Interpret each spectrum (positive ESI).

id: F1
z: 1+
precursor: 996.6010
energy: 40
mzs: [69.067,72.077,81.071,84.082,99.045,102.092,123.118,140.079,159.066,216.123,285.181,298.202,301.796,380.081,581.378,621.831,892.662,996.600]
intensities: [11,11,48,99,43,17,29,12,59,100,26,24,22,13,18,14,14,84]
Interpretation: Low-mass fragments fit 123.118 C9H15+, 102.092 C5H12NO+, 99.045 C5H7O2+, 84.082 C5H10N+, 81.071 C6H9+. Often a marker: 84.082 (lysine or pipecolate immonium); isomers are possible. RT = 0.8 min

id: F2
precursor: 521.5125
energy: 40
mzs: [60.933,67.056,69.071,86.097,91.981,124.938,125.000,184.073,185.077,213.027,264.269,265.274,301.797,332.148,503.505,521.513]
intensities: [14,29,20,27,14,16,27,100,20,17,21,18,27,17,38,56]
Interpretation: Mass differences fit H2O to 503.505. Low-mass fragments fit 86.097 C5H12N+. RT = 1.0 min

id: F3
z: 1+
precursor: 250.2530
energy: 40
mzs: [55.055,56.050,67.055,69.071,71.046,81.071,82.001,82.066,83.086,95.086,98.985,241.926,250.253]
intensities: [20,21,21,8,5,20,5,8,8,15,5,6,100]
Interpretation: Low-mass fragments fit 95.086 C7H11+, 83.086 C6H11+, 82.066 C5H8N+, 81.071 C6H9+, 67.055 C5H7+. RT = 1.1 min

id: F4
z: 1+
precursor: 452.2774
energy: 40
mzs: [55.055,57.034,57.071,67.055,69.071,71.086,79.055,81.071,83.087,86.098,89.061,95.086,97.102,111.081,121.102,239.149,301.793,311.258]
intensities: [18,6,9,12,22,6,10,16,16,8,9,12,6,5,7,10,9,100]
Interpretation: Composition C21H43NO7P+; not identified further. Confidence 1.00. RT = 1.1 min.
Annotated peaks: 55.055 C4H7+; 57.034 C3H5O+; 57.071 C4H9+; 67.055 C5H7+; 69.071 C5H9+; 71.086 C5H11+; 79.055 C6H7+; 81.071 C6H9+; 83.087 C6H11+; 86.098 C5H12N+; 89.061 C4H9O2+; 95.086 C7H11+; 97.102 C7H13+; 111.081 C7H11O+; 121.102 C9H13+

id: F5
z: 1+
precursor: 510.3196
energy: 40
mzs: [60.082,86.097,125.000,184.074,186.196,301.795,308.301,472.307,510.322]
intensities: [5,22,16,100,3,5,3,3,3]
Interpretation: Tentatively the lipid LPC 16:1;O (C24H48NO8P, [M+H]+). Confidence 0.87. RT = 1.3 min.
Annotated peaks: 60.082 C3H10N+; 86.097 C5H12N+; 125.000 C2H6O4P+; 184.074 C5H15NO4P+; 510.322 precursor

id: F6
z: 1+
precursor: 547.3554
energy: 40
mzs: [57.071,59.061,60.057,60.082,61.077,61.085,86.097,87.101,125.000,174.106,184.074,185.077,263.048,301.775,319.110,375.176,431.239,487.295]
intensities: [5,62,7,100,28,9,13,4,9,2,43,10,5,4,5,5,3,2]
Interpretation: Low-mass fragments fit 86.097 C5H12N+, 61.077 C2H9N2+, 60.082 C3H10N+, 59.061 C2H7N2+. RT = 1.5 min

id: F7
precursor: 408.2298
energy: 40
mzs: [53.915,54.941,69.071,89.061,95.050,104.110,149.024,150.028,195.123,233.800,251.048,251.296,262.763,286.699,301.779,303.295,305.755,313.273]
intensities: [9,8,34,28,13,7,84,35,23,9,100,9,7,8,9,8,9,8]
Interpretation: Low-mass fragments fit 95.050 C6H7O+, 89.061 C4H9O2+. Often a marker: 89.061 (polyethylene glycol unit); isomers are possible. The spectrum may be mixed. RT = 1.9 min

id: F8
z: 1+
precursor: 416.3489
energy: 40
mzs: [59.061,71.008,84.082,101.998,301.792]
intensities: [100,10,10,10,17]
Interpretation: Low-mass fragments fit 59.061 C2H7N2+. Ranked ion formulas (unconfirmed): C22H46N3O4+, score 0.47. RT = 2.2 min

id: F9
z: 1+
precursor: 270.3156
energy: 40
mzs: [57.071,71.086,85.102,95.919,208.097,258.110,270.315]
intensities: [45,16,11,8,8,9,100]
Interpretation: Low-mass fragments fit 85.102 C6H13+, 71.086 C5H11+. RT = 2.6 min

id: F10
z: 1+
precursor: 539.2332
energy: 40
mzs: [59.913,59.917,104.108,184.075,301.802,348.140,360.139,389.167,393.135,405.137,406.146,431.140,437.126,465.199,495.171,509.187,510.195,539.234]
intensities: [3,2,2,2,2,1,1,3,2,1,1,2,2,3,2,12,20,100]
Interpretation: Composition C36H31N2O3+; not identified further. RT = 2.8 min

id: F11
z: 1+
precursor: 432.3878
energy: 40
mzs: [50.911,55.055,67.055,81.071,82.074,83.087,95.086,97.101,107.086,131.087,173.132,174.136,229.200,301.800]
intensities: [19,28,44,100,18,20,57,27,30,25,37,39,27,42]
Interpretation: Low-mass fragments fit 174.136 C6H16N5O+, 131.087 C10H11+, 107.086 C8H11+, 97.101 C7H13+, 95.086 C7H11+, 83.087 C6H11+, 81.071 C6H9+, 67.055 C5H7+, 55.055 C4H7+. RT = 3.0 min

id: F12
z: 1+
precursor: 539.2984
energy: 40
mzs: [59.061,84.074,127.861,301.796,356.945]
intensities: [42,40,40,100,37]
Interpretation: Composition C27H48KO8+; not identified further. This ion alone may not settle the call. Much of the strong signal is not assigned to this ion. RT = 3.0 min

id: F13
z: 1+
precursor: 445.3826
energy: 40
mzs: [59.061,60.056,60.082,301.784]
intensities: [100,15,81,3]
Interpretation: Low-mass fragments fit 60.082 C3H10N+, 59.061 C2H7N2+. RT = 3.1 min

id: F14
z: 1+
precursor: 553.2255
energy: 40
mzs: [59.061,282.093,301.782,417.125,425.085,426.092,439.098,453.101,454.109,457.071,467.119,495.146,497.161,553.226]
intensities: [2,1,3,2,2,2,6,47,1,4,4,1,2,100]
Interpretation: Ion C34H34ClN2O3+, likely [M+H]+ of C34H33ClN2O3; structure open. RT = 3.3 min

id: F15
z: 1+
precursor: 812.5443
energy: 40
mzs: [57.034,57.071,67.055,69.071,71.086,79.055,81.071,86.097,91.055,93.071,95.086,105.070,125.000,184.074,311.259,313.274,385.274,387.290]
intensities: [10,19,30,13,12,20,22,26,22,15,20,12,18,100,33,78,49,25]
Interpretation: Probably PS 38:4, C44H78NO10P, as [M+H]+. Confidence 0.85. RT = 4.1 min.
Annotated peaks: 57.034 C3H5O+; 57.071 C4H9+; 67.055 C5H7+; 69.071 C5H9+; 71.086 C5H11+; 79.055 C6H7+; 81.071 C6H9+; 86.097 C5H12N+; 91.055 C7H7+; 93.071 C7H9+; 95.086 C7H11+; 105.070 C8H9+; 125.000 C2H6O4P+; 184.074 C5H15NO4P+; 385.274 C18H42O6P+

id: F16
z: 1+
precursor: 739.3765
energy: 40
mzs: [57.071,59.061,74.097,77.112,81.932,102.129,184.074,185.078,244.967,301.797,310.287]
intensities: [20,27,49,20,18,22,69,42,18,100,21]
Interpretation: Low-mass fragments fit 102.129 C6H16N+, 74.097 C4H12N+, 59.061 C2H7N2+. RT = 4.1 min

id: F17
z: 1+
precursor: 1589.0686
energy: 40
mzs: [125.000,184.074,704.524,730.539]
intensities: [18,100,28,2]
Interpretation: Probably PS 36:3, C42H76NO10P, as [2M+NH4]+. This ion alone may not settle the call. Confidence 0.73. RT = 4.5 min.
Annotated peaks: 125.000 C2H6O4P+

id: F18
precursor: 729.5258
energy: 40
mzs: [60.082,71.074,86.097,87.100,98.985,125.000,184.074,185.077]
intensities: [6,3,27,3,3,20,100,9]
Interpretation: Probably PC 32:3, C40H74NO8P, as [M+H]+. What was isolated is the M+1 isotope of that ion. Confidence 0.89. RT = 4.5 min

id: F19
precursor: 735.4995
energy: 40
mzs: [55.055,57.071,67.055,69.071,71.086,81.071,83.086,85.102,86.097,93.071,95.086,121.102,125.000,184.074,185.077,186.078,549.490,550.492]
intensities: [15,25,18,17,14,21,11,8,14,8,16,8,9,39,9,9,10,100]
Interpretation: Lipid PS 32:1 (C38H72NO10P, [M+H]+); chains and positions are not fixed. What was isolated is the M+1 isotope of that ion. Confidence 0.91. RT = 4.6 min

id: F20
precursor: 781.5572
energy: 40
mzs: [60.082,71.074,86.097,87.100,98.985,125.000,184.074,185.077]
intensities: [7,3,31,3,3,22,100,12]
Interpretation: Composition C44H79NO8P+; not identified further. What was isolated is the M+1 isotope of that ion. Confidence 0.96. RT = 4.8 min

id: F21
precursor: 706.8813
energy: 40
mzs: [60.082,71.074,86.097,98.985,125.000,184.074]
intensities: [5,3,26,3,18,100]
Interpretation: Low-mass fragments fit 86.097 C5H12N+, 60.082 C3H10N+. RT = 4.9 min

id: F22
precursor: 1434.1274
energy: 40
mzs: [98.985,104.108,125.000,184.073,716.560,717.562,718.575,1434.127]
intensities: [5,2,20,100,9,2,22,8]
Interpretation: Tentatively the lipid PC O-31:0 (C39H80NO7P, [2M+Na]+). This ion alone may not settle the call. Confidence 0.56. RT = 5.4 min.
Annotated peaks: 184.073 C9H12O4+•; 1434.127 precursor

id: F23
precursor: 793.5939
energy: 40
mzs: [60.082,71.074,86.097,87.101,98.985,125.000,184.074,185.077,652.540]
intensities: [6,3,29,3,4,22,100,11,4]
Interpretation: Probably PC O-38:6, C46H82NO7P, as [M+H]+. What was isolated is the M+1 isotope of that ion. Confidence 0.84. RT = 5.5 min

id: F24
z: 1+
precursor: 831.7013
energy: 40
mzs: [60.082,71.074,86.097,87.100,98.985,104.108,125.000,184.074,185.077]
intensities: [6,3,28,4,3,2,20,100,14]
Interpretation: Probably PC O-40:1, C48H96NO7P, as [M+H]+. What was isolated is the M+1 isotope of that ion. Confidence 0.82. RT = 7.9 min

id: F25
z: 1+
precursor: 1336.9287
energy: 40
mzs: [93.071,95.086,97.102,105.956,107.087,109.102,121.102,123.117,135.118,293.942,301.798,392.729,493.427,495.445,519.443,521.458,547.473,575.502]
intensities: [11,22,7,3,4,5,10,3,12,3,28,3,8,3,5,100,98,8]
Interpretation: Low-mass fragments fit 135.118 C10H15+, 121.102 C9H13+, 109.102 C8H13+, 97.102 C7H13+, 95.086 C7H11+, 93.071 C7H9+. RT = 8.8 min

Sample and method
Sample origin: Homo sapiens; Rickettsia parkeri
MS platform: Thermo Q Exactive HF hybrid Orbitrap
Sample metadata: time: 4 days; treatment: Rickettsia parkeri infection; strain: A549; material: A549 cells
Study: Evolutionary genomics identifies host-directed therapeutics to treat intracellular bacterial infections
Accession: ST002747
